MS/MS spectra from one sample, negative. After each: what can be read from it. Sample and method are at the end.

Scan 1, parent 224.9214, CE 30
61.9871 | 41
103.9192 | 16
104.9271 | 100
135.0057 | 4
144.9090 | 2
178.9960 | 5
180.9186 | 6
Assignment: Likely inorganic or metal-containing ion. The spectrum may be mixed. It comes off at 16.5 min.

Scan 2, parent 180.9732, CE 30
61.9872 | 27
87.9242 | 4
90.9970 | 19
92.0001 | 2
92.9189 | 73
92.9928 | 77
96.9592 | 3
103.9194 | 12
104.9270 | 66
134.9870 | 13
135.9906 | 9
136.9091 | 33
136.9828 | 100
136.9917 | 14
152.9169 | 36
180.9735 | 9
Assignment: Likely inorganic or metal-containing ion. The spectrum may be mixed. It comes off at 16.5 min.

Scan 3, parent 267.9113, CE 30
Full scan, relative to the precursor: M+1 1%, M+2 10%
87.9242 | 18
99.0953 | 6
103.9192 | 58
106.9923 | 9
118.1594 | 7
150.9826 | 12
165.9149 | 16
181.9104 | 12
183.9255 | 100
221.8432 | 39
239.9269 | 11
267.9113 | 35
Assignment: Likely inorganic or metal-containing ion. It comes off at 16.5 min.

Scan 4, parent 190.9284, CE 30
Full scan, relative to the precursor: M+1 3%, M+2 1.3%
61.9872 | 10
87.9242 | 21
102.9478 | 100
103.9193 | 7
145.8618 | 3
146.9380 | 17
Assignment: Likely inorganic or metal-containing ion. It comes off at 16.5 min.

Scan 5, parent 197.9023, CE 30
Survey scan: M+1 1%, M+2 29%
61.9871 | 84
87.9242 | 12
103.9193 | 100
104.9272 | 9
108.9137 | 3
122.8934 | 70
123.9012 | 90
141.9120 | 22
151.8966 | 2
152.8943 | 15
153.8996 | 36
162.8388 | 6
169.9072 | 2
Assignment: Likely inorganic or metal-containing ion. It comes off at 16.5 min.

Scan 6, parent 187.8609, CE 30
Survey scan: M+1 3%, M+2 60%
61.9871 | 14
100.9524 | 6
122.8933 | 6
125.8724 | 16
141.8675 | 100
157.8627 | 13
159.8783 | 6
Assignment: Likely inorganic or metal-containing ion. It comes off at 16.5 min.

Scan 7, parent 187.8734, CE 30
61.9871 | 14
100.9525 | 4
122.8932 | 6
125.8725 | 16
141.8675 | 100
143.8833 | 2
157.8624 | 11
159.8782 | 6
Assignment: Likely inorganic or metal-containing ion. The spectrum may be mixed. It comes off at 16.5 min.

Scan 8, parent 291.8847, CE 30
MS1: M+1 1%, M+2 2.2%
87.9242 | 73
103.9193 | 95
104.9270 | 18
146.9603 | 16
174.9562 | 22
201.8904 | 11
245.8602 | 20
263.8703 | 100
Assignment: Likely inorganic or metal-containing ion. It comes off at 16.5 min.

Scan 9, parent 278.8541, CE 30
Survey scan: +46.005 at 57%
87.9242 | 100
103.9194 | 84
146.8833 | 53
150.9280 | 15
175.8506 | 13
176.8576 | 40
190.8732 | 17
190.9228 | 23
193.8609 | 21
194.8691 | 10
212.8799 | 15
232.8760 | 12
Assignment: Likely inorganic or metal-containing ion. It comes off at 16.5 min.

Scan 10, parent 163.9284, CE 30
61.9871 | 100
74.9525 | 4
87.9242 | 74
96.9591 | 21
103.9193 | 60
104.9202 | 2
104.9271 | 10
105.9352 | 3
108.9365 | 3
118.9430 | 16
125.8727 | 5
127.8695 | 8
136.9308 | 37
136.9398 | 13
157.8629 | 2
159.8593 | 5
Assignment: Likely inorganic or metal-containing ion. The spectrum may be mixed. It comes off at 16.5 min.

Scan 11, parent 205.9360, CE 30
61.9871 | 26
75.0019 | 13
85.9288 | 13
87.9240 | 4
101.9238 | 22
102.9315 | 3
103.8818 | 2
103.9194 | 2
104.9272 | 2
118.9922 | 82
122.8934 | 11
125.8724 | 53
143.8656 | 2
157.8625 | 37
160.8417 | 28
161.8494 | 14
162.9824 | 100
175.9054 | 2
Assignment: Likely inorganic or metal-containing ion. The spectrum may be mixed. It comes off at 16.5 min.

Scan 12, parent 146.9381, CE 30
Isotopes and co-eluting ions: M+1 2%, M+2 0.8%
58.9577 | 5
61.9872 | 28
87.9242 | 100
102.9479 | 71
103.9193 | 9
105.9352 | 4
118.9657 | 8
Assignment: Likely inorganic or metal-containing ion. It comes off at 16.5 min.

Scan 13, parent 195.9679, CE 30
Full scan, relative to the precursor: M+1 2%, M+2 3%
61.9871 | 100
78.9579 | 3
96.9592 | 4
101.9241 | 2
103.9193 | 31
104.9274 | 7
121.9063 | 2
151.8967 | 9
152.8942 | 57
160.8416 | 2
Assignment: Likely inorganic or metal-containing ion. It comes off at 16.5 min.

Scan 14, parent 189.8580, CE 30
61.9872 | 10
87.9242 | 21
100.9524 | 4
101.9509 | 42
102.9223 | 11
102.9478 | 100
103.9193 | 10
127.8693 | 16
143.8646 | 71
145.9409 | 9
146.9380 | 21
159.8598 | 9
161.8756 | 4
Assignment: Likely inorganic or metal-containing ion. The spectrum may be mixed. It comes off at 16.5 min.

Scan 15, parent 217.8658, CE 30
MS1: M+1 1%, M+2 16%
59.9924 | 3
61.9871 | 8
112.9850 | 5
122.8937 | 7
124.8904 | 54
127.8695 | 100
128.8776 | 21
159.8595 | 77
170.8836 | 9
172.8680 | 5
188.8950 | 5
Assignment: Likely inorganic or metal-containing ion. It comes off at 16.5 min.

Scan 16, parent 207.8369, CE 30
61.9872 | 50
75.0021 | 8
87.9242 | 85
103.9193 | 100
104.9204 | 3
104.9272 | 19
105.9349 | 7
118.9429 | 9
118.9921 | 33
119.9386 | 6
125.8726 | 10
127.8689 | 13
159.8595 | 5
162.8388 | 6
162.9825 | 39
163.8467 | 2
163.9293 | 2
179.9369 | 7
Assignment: Likely inorganic or metal-containing ion. The spectrum may be mixed. It comes off at 16.5 min.

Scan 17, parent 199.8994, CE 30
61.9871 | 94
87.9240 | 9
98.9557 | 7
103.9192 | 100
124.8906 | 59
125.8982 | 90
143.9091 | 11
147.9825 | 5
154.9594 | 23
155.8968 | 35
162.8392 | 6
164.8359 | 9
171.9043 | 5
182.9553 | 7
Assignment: Likely inorganic or metal-containing ion. The spectrum may be mixed. It comes off at 16.5 min.

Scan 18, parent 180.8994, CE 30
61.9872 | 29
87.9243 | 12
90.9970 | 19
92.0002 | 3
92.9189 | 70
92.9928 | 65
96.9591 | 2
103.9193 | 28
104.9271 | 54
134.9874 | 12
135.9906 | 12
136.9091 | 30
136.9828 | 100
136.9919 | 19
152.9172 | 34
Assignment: Likely inorganic or metal-containing ion. The spectrum may be mixed. It comes off at 16.5 min.

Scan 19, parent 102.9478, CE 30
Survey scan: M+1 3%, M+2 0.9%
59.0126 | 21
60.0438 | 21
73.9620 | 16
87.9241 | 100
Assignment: Likely inorganic or metal-containing ion. It comes off at 16.5 min.

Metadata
Sample origin: Homo sapiens
Mass spectrometer: Thermo Q Exactive Orbitrap
Strain: 5637 bladder cancer cell line
Method: negative mode, reversed phase
Material: cultured cells
Time: 24 h
Sample metadata: treatment: Hypoxia plus glucose restriction; sample source: 5637 cells
Title: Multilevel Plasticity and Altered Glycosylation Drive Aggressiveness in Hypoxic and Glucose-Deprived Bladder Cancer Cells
